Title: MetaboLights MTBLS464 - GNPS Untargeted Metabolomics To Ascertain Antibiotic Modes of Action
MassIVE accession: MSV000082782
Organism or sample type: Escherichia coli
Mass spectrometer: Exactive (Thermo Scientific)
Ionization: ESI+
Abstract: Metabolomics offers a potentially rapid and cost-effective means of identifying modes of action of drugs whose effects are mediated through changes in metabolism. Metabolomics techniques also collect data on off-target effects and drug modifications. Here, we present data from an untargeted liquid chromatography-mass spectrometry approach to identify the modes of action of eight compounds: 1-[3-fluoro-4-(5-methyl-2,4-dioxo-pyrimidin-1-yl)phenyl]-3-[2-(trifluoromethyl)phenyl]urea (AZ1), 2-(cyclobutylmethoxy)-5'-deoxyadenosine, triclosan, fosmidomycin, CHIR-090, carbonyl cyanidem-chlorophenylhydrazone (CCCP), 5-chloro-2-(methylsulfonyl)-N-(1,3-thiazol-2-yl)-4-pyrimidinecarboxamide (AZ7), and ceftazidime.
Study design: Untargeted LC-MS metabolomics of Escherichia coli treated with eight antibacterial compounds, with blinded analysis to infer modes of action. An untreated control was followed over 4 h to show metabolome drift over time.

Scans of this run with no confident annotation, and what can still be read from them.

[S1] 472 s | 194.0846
72.0809 | 100 (C4H10N+) / 70.0653 | 45 (C4H8N+) / 71.0731 | 42 / 59.0495 | 20 (C3H7O+) / 56.0498 | 15 (C3H6N+) / 91.0543 | 13 (C7H7+) / 123.0112 | 13 (C3H7O3S+) / 135.0440 | 8 / 84.0810 | 5 (C5H10N+) / 147.0806 | 5 / 86.0964 | 5 (C5H12N+) / 107.0491 | 4 (C7H7O+) / 73.0842 | 4 / 57.0576 | 4 / 58.0654 | 4 / 98.0965 | 4 / 53.0025 | 3 / 129.0698 | 2 / 60.0559 | 2 / 116.0708 | 1 / 149.0235 | 1
Result: Best ion formula, uncertain: C7H16NO3S+. (p = 0.85)

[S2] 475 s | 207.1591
57.0703 | 100 (C4H9+) / 55.0546 | 37 (C4H7+) / 89.0598 | 31 (C4H9O2+) / 124.0871 | 18 / 107.0604 | 12 / 56.0499 | 9 / 98.0601 | 8 / 83.0604 | 8 / 70.0652 | 8 / 58.0736 | 7 / 148.0870 | 6 / 59.0495 | 3 / 68.0496 | 2 / 66.0341 | 2 / 59.0607 | 2 / 110.0714 | 2 / 73.0284 | 2 / 107.0493 | 2 / 88.0217 | 2 / 128.9538 | 2 / 81.0447 | 2 / 133.9544 | 2 / 95.0605 | 2 / 53.0027 | 2 / 67.0359 | 2 / 141.0471 | 2 / 134.0593 | 2 / 79.0543 | 2 / 192.7928 | 2 / 99.1137 | 2 / 90.0628 | 1 / 53.0390 | 1
Result: C10H23O4+; most likely C10H22O4 as [M+H]+. No structure assigned. Class: Organooxygen compounds. A better scan would help confirm this. (p = 0.93).
Structure candidates for C10H22O4 [M+H]+, most likely first: Triethylene glycol monobutyl ether, CCCCOCCOCCOCCO 44%; other 56%

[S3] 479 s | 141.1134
112.0870 | 100 (C5H10N3+) / 85.0761 | 82 (C4H9N2+) / 81.0448 | 54 (C4H5N2+) / 141.1136 | 35 (C6H13N4+ precursor) / 58.0655 | 25 (C3H8N+) / 98.0714 | 20 (C4H8N3+) / 71.0605 | 11 (C3H7N2+) / 113.0900 | 5 / 86.0795 | 4 / 122.0713 | 4 / 121.0397 | 4 / 111.0554 | 4 / 96.0445 | 3 / 95.0605 | 3 / 83.0604 | 3 / 93.0448 | 3 / 54.0343 | 3 / 82.0481 | 3 / 70.0653 | 1 / 55.0547 | 1 / 67.0544 | 1 / 69.0700 | 1 / 122.0430 | 1
Result: Likely Methenamine, C1N2CN3CN1CN(C2)C3 (C6H12N4, [M+H]+). Class: Diazinanes. (p = 0.87).
Structure candidates for C6H12N4 [M+H]+, most likely first: Methenamine, C1N2CN3CN1CN(C2)C3 87%; other 13%

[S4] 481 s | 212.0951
72.0809 | 100 (C4H10N+) / 123.0112 | 99 (C3H7O3S+) / 58.0655 | 82 (C3H8N+) / 90.0915 | 48 (C4H12NO+) / 59.0495 | 32 (C3H7O+) / 88.0758 | 32 (C4H10NO+) / 212.0954 | 24 (C7H18NO4S+ precursor) / 168.0691 | 24 (C5H14NO3S+) / 70.0653 | 13 (C4H8N+) / 86.0966 | 7 (C5H12N+) / 53.0027 | 6 (C3HO+) / 106.0864 | 5 (C4H12NO2+) / 141.0218 | 4 (C3H9O4S+) / 73.0843 | 4 / 166.0535 | 3 / 125.0070 | 3 / 84.0810 | 2 / 130.1228 | 2 / 57.0339 | 2 / 89.0792 | 2 / 124.0144 | 2 / 91.0949 | 2 / 56.0499 | 2
Result: Composition C7H18NO4S+; not identified further. Class: Organic sulfonic acids and derivatives. (p = 1.00).
Structure candidates for C7H17NO4S [M+H]+, most likely first: C[N+](C)(CCO)CCCS(=O)(=O)[O-] 30%; other 70%

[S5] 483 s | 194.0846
72.0809 | 100 (C4H10N+) / 71.0731 | 42 / 70.0653 | 28 (C4H8N+) / 56.0499 | 17 (C3H6N+) / 59.0495 | 16 (C3H7O+) / 123.0112 | 14 (C3H7O3S+) / 91.0544 | 11 (C7H7+) / 135.0442 | 11 / 107.0493 | 8 (C7H7O+) / 86.0965 | 5 (C5H12N+) / 73.0842 | 5 / 84.0809 | 5 (C5H10N+) / 55.0546 | 5 (C4H7+) / 58.0655 | 5 (C3H8N+) / 57.0577 | 4 / 98.0965 | 3 / 147.0805 | 3 / 129.0699 | 2 / 69.0336 | 2 / 60.0559 | 1 / 53.0026 | 1 / 138.0661 | 1 / 149.0236 | 1 / 116.0708 | 1
Result: Best ion formula, uncertain: C7H16NO3S+. (p = 0.85)

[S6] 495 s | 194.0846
72.0809 | 100 (C4H10N+) / 181.0595 | 88 / 152.0568 | 85 / 71.0731 | 43 / 59.0495 | 19 (C3H7O+) / 153.0646 | 19 / 123.0111 | 17 (C3H7O3S+) / 135.0441 | 16 / 56.0499 | 15 (C3H6N+) / 70.0653 | 12 (C4H8N+) / 165.0646 | 12 / 107.0492 | 11 (C7H7O+) / 91.0543 | 10 (C7H7+) / 122.0349 | 9 / 84.0809 | 8 (C5H10N+) / 58.0654 | 6 (C3H8N+) / 167.0567 | 5 / 73.0841 | 4 / 180.0515 | 4 / 141.0407 | 4 / 147.0805 | 3 / 53.0026 | 3 / 57.0577 | 3 / 69.0336 | 3 / 98.0965 | 2 / 129.0699 | 2 / 141.0217 | 1 / 153.0409 | 1 / 149.0234 | 1 / 194.0846 | 1 (C7H16NO3S+ precursor) / 124.0506 | 1
Result: Best ion formula, uncertain: C7H16NO3S+. (p = 0.85)

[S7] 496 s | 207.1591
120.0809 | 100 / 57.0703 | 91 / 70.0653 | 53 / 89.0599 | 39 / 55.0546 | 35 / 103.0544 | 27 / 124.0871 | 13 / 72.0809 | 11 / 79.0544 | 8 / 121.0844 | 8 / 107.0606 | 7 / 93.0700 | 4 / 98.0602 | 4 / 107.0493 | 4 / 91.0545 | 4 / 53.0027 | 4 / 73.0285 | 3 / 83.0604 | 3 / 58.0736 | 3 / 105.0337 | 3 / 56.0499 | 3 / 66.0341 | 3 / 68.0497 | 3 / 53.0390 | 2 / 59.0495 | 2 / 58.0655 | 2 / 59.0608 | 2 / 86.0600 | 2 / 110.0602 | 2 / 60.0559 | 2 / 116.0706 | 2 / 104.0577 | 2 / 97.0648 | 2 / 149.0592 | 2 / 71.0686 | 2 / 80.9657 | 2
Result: Fragments with one fitting formula: 124.0871 C6H10N3+, 120.0809 C8H10N+, 107.0606 C6H7N2+, 89.0599 C4H9O2+, 72.0809 C4H10N+, 70.0653 C4H8N+, 57.0703 C4H9+. Often a marker: 120.0809 (phenylalanine immonium), 89.0599 (polyethylene glycol unit), 70.0653 (proline immonium); isomers are possible. No confident formula. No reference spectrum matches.

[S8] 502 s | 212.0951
123.0111 | 100 (C3H7O3S+) / 72.0809 | 98 (C4H10N+) / 58.0655 | 86 (C3H8N+) / 90.0915 | 50 (C4H12NO+) / 212.0954 | 28 (C7H18NO4S+ precursor) / 59.0495 | 27 (C3H7O+) / 88.0758 | 25 (C4H10NO+) / 168.0691 | 22 (C5H14NO3S+) / 70.0653 | 7 (C4H8N+) / 53.0026 | 6 (C3HO+) / 86.0965 | 6 (C5H12N+) / 141.0217 | 5 (C3H9O4S+) / 73.0842 | 5 / 166.0534 | 3 / 124.0146 | 3 / 130.1229 | 2 / 91.0947 | 2 / 125.0070 | 2 / 84.0809 | 2 / 76.0758 | 1 / 89.0791 | 1
Result: Composition C7H18NO4S+; not identified further. Class: Organic sulfonic acids and derivatives. (p = 1.00).
Structure candidates for C7H17NO4S [M+H]+, most likely first: C[N+](C)(CCO)CCCS(=O)(=O)[O-] 30%; other 70%

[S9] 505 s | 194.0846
72.0809 | 100 (C4H10N+) / 71.0731 | 48 / 135.0441 | 25 / 59.0495 | 20 (C3H7O+) / 152.0569 | 18 / 56.0499 | 16 (C3H6N+) / 123.0112 | 16 (C3H7O3S+) / 181.0595 | 15 / 107.0492 | 13 (C7H7O+) / 69.0337 | 12 (C4H5O+) / 91.0544 | 11 (C7H7+) / 70.0653 | 10 (C4H8N+) / 84.0808 | 8 (C5H10N+) / 58.0655 | 7 (C3H8N+) / 60.0560 | 6 / 83.0492 | 5 (C5H7O+) / 110.0715 | 4 / 98.0966 | 4 (C6H12N+) / 85.0285 | 4 / 57.0577 | 4 / 147.0804 | 3 / 73.0842 | 3 / 59.0608 | 3 / 153.0648 | 2 / 82.0527 | 2 / 57.0339 | 2 / 55.0547 | 2 / 165.0644 | 2 / 53.0026 | 2 / 136.0477 | 1 / 81.0335 | 1 / 122.0715 | 1 / 149.0237 | 1 / 71.0493 | 1 / 194.0850 | 1 (C7H16NO3S+ precursor) / 95.0605 | 1
Result: Best ion formula, uncertain: C7H16NO3S+. (p = 0.85)

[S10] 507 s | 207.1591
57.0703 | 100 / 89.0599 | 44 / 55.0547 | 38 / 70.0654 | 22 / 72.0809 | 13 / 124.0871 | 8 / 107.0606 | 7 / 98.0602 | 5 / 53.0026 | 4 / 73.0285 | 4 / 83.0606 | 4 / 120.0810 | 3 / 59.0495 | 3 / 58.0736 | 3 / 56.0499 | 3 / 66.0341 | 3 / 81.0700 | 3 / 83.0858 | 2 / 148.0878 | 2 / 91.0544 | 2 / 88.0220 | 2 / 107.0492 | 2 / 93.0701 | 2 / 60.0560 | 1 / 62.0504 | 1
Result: Fragments with one fitting formula: 124.0871 C6H10N3+, 107.0606 C6H7N2+, 89.0599 C4H9O2+, 72.0809 C4H10N+, 70.0654 C4H8N+, 57.0703 C4H9+. Often a marker: 89.0599 (polyethylene glycol unit), 70.0654 (proline immonium); isomers are possible. No confident formula. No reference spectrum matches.

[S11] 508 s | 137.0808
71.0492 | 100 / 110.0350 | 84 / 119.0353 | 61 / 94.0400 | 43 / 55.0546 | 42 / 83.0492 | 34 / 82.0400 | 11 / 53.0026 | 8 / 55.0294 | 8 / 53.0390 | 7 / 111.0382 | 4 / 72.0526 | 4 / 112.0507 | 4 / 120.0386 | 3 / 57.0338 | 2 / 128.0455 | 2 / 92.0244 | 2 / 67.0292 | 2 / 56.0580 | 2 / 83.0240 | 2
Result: Tentatively Pentaerythritol, OCC(CO)(CO)CO (C5H12O4, [M+H]+).

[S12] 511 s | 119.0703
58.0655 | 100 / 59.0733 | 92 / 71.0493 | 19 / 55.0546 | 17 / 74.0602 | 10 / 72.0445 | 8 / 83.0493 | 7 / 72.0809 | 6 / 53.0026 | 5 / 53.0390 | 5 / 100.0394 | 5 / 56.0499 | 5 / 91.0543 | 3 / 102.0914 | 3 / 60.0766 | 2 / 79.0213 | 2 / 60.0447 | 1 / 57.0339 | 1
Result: Best ion formula, uncertain: C5H11O3+. Possibly formed in the source.

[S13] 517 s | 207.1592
57.0702 | 100 (C4H9+) / 89.0597 | 50 (C4H9O2+) / 55.0546 | 39 (C4H7+) / 83.0604 | 4 / 107.0490 | 4 / 124.0870 | 4 / 53.0026 | 3 / 58.0735 | 3 / 107.0603 | 3 / 70.0653 | 3 / 59.0495 | 3 / 91.0543 | 3 / 66.0340 | 3 / 58.0654 | 2 / 149.0595 | 2 / 53.0389 | 2 / 73.0649 | 2 / 56.0498 | 2 / 70.0199 | 2 / 73.0283 | 2 / 97.1057 | 2 / 59.9242 | 2
Result: Tentatively Triethylene glycol monobutyl ether, CCCCOCCOCCOCCO (C10H22O4, [M+H]+). Class: Organooxygen compounds. (p = 0.57).
Structure candidates for C10H22O4 [M+H]+, most likely first: Triethylene glycol monobutyl ether, CCCCOCCOCCOCCO 57%; other 43%

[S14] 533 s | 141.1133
112.0870 | 100 (C5H10N3+) / 81.0448 | 90 (C4H5N2+) / 85.0761 | 83 (C4H9N2+) / 141.1135 | 31 (C6H13N4+ precursor) / 58.0655 | 25 (C3H8N+) / 98.0714 | 19 (C4H8N3+) / 71.0605 | 11 (C3H7N2+) / 54.0342 | 8 (C3H4N+) / 122.0712 | 7 / 113.0903 | 6 / 82.0481 | 5 / 111.0554 | 4 / 86.0793 | 3 / 96.0443 | 2 / 95.0604 | 2 / 56.9651 | 2 / 93.0447 | 1 / 121.0398 | 1 / 74.0964 | 1 / 55.0546 | 1 / 69.0448 | 1 / 83.0604 | 1
Result: Likely Methenamine, C1N2CN3CN1CN(C2)C3 (C6H12N4, [M+H]+). Class: Diazinanes. (p = 0.86).
Structure candidates for C6H12N4 [M+H]+, most likely first: Methenamine, C1N2CN3CN1CN(C2)C3 86%; other 14%

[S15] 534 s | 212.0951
72.0809 | 100 (C4H10N+) / 123.0111 | 92 (C3H7O3S+) / 58.0655 | 86 (C3H8N+) / 90.0915 | 46 (C4H12NO+) / 59.0495 | 29 (C3H7O+) / 88.0758 | 24 (C4H10NO+) / 212.0954 | 23 (C7H18NO4S+ precursor) / 168.0690 | 23 (C5H14NO3S+) / 70.0653 | 7 (C4H8N+) / 86.0965 | 6 (C5H12N+) / 53.0026 | 6 (C3HO+) / 73.0842 | 4 / 141.0219 | 3 / 124.0145 | 3 / 166.0535 | 3 / 125.0070 | 2 / 56.0499 | 2 / 91.0948 | 2 / 130.1229 | 1 / 57.0577 | 1
Result: Composition C7H18NO4S+; not identified further. Class: Organic sulfonic acids and derivatives. (p = 1.00).
Structure candidates for C7H17NO4S [M+H]+, most likely first: C[N+](C)(CCO)CCCS(=O)(=O)[O-] 30%; other 70%
